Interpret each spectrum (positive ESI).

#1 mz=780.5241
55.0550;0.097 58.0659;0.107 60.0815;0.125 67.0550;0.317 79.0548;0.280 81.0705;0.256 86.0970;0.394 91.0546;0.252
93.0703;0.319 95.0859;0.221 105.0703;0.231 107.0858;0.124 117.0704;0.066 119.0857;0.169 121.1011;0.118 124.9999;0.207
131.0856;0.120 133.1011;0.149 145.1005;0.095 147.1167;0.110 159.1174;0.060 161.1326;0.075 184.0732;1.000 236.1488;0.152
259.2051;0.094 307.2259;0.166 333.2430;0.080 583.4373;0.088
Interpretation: By mass alone: 161.1326 C12H17+, 159.1174 C12H15+, 147.1167 C11H15+, 133.1011 C10H13+, 131.0856 C10H11+, 121.1011 C9H13+, 119.0857 C9H11+, 117.0704 C9H9+, 107.0858 C8H11+, 105.0703 C8H9+, 95.0859 C7H11+, 93.0703 C7H9+, 91.0546 C7H7+, 86.0970 C5H12N+, 81.0705 C6H9+, 79.0548 C6H7+. CE 27.5.

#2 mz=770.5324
58.0659;0.031 60.0815;0.106[C3H10N+] 71.0736;0.068 86.0970;0.468[C5H12N+] 104.1075;0.058[C5H14NO+] 124.9999;0.218[C2H6O4P+] 184.0733;1.000[C5H15NO4P+] 236.1507;0.031
770.5303;0.067[precursor]
Interpretation: Tentatively the lipid PC 34:4;O (C42H76NO9P, [M+H]+). Confidence 0.69. CE 27.5.

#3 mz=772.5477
58.0662;0.061[C3H8N+] 81.0755;0.059 86.0971;0.292[C5H12N+] 125.0004;0.148[C2H6O4P+] 134.8466;0.077 150.9910;0.067 184.0732;0.455[C5H15NO4P+] 685.4817;1.000[C38H70O8P+ (C4H9NO lost)]
772.5475;0.639[precursor]
Interpretation: Ion C42H79NO9P+, likely [M+H]+ of C42H78NO9P; structure open. Likely class: Glycerophospholipids. Confidence 0.86. CE 27.5.

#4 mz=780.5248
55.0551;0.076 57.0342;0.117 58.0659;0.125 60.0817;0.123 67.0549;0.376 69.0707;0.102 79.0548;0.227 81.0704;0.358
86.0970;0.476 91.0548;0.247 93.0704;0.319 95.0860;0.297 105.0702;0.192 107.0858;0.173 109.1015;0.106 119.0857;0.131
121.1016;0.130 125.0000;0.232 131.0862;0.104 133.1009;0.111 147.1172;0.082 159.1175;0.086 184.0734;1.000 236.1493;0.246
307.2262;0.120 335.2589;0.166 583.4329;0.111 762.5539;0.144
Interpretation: By mass alone: 159.1175 C12H15+, 147.1172 C11H15+, 131.0862 C10H11+, 121.1016 C9H13+, 119.0857 C9H11+, 109.1015 C8H13+, 107.0858 C8H11+, 105.0702 C8H9+, 95.0860 C7H11+, 93.0704 C7H9+, 91.0548 C7H7+, 86.0970 C5H12N+, 81.0704 C6H9+, 79.0548 C6H7+, 67.0549 C5H7+. CE 27.5.

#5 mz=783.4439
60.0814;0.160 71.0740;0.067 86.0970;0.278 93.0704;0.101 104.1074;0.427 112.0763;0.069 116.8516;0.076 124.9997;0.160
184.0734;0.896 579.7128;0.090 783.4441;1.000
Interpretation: By mass alone: 112.0763 C6H10NO+, 104.1074 C5H14NO+, 93.0704 C7H9+, 86.0970 C5H12N+, 60.0814 C3H10N+. CE 27.5.

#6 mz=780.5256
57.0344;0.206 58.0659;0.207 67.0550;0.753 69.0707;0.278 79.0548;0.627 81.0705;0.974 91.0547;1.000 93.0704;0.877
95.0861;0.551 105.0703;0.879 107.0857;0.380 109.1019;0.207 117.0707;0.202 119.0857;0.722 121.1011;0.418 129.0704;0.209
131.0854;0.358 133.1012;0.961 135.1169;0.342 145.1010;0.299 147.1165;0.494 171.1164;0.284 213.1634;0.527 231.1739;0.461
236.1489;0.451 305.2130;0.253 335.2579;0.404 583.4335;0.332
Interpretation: By mass alone: 135.1169 C10H15+, 133.1012 C10H13+, 131.0854 C10H11+, 129.0704 C10H9+, 121.1011 C9H13+, 119.0857 C9H11+, 117.0707 C9H9+, 109.1019 C8H13+, 107.0857 C8H11+, 105.0703 C8H9+, 95.0861 C7H11+, 93.0704 C7H9+, 91.0547 C7H7+, 81.0705 C6H9+, 79.0548 C6H7+. CE 27.5.

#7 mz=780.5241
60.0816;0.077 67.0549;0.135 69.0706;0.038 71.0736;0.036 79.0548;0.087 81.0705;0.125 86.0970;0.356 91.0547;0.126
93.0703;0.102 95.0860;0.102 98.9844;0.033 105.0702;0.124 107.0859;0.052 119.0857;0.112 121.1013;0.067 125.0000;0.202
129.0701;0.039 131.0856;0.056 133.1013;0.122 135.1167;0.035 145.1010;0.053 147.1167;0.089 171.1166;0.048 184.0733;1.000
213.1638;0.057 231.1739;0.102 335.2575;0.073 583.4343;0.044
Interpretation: By mass alone: 147.1167 C11H15+, 133.1013 C10H13+, 131.0856 C10H11+, 121.1013 C9H13+, 119.0857 C9H11+, 107.0859 C8H11+, 105.0702 C8H9+, 95.0860 C7H11+, 93.0703 C7H9+, 91.0547 C7H7+, 86.0970 C5H12N+, 81.0705 C6H9+, 79.0548 C6H7+, 67.0549 C5H7+. CE 27.5.

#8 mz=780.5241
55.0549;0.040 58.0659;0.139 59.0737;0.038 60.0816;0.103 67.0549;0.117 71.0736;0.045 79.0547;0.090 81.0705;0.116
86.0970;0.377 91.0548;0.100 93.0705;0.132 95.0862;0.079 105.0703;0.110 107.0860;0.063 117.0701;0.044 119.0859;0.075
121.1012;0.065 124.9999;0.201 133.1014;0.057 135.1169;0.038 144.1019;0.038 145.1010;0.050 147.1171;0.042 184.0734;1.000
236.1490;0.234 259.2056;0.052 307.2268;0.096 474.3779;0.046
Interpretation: By mass alone: 133.1014 C10H13+, 121.1012 C9H13+, 119.0859 C9H11+, 107.0860 C8H11+, 105.0703 C8H9+, 95.0862 C7H11+, 93.0705 C7H9+, 91.0548 C7H7+, 86.0970 C5H12N+, 81.0705 C6H9+, 79.0547 C6H7+. CE 27.5.

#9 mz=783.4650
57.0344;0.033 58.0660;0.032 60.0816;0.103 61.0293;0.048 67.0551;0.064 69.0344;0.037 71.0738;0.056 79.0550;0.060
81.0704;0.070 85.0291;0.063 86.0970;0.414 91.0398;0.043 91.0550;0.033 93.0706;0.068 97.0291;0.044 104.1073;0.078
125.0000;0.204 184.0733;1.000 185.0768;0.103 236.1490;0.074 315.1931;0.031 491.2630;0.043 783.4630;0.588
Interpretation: By mass alone: 104.1073 C5H14NO+, 93.0706 C7H9+, 86.0970 C5H12N+, 85.0291 C4H5O2+, 81.0704 C6H9+. CE 27.5.

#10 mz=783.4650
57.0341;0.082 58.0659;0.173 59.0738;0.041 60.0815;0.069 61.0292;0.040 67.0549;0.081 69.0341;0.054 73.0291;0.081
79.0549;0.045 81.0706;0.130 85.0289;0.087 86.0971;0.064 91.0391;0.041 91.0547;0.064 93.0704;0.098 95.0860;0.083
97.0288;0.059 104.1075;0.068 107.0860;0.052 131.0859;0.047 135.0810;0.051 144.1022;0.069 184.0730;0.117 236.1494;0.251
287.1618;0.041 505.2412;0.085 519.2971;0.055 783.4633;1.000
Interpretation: By mass alone: 144.1022 C7H14NO2+, 135.0810 C9H11O+, 131.0859 C10H11+, 107.0860 C8H11+, 104.1075 C5H14NO+, 97.0288 C5H5O2+, 95.0860 C7H11+, 93.0704 C7H9+, 91.0547 C7H7+, 91.0391 C3H7O3+, 86.0971 C5H12N+, 85.0289 C4H5O2+, 81.0706 C6H9+, 79.0549 C6H7+, 73.0291 C3H5O2+, 69.0341 C4H5O+, 67.0549 C5H7+, 60.0815 C3H10N+, 57.0341 C3H5O+. CE 27.5.

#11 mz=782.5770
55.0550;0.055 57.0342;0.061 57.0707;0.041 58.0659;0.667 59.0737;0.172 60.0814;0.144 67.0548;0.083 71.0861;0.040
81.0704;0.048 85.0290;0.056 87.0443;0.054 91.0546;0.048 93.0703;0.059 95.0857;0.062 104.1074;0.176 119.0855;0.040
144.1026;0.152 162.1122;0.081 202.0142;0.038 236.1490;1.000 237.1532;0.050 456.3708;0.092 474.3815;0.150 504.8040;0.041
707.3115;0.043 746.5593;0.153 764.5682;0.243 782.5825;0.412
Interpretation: Losses from the precursor: H2O to 764.5682, 2 H2O to 746.5593. By mass alone: 144.1026 C7H14NO2+, 104.1074 C5H14NO+, 95.0857 C7H11+, 93.0703 C7H9+, 87.0443 C4H7O2+, 85.0290 C4H5O2+, 67.0548 C5H7+, 60.0814 C3H10N+, 57.0342 C3H5O+. CE 27.5.

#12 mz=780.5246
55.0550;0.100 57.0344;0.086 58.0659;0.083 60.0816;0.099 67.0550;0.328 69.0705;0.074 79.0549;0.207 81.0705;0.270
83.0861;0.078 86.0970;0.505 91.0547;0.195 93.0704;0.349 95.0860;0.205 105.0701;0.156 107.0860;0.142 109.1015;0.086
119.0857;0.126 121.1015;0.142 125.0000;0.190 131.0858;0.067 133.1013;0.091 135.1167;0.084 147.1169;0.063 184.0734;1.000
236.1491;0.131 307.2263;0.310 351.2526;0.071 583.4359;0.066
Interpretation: By mass alone: 147.1169 C11H15+, 133.1013 C10H13+, 131.0858 C10H11+, 121.1015 C9H13+, 119.0857 C9H11+, 109.1015 C8H13+, 107.0860 C8H11+, 105.0701 C8H9+, 95.0860 C7H11+, 93.0704 C7H9+, 91.0547 C7H7+, 86.0970 C5H12N+, 83.0861 C6H11+, 81.0705 C6H9+, 79.0549 C6H7+, 69.0705 C5H9+. CE 27.5.

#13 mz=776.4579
61.0292;0.121[C2H5O2+] 67.0549;0.322[C5H7+] 69.0342;0.095[C4H5O+] 79.0548;0.214[C6H7+] 81.0705;0.317[C6H9+] 85.0290;0.136[C4H5O2+] 91.0547;0.168[C7H7+] 93.0704;0.290[C7H9+]
95.0860;0.204[C7H11+] 97.0290;0.133[C5H5O2+] 105.0703;0.119[C8H9+] 107.0861;0.099[C8H11+] 109.1017;0.101[C8H13+] 121.1016;0.092[C9H13+] 131.0492;0.114[C9H7O+] 137.0599;0.238[C8H9O2+]
145.0650;0.111[C10H9O+] 147.0440;0.181[C9H7O2+] 149.0598;0.423[C9H9O2+] 161.0595;0.147[C10H9O2+] 163.0752;0.130[C10H11O2+] 164.0709;0.126[C9H10NO2+] 173.0603;0.100[C11H9O2+] 175.0753;0.156[C11H11O2+]
290.1751;0.112[C17H24NO3+] 307.2253;0.161 614.4066;0.312[C36H56NO7+] 776.4573;1.000[precursor]
Interpretation: Tentative composition C42H66NO12+. Confidence 0.61. CE 27.5.

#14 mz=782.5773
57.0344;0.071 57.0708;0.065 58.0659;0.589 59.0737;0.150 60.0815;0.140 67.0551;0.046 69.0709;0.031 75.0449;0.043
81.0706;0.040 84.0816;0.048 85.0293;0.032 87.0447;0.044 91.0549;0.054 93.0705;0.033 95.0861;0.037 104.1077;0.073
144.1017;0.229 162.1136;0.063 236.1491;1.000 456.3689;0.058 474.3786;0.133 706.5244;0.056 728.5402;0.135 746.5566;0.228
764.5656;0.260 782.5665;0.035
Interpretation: Losses from the precursor: 2 H2O to 746.5566. By mass alone: 104.1077 C5H14NO+, 91.0549 C7H7+. CE 27.5.

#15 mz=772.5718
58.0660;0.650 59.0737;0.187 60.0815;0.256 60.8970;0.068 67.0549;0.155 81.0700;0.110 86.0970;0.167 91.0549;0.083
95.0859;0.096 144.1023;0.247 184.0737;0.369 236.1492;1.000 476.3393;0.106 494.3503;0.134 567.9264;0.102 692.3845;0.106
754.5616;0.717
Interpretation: Losses from the precursor: H2O to 754.5616. By mass alone: 144.1023 C7H14NO2+, 95.0859 C7H11+, 91.0549 C7H7+, 86.0970 C5H12N+, 81.0700 C6H9+, 67.0549 C5H7+. CE 27.5.

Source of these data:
Species named by the depositors: Marchantia polymorpha
MS platform: Q Exactive
Project: Reference metabolome of Marchantia polymorpha, several tissues, redundant spectra removed
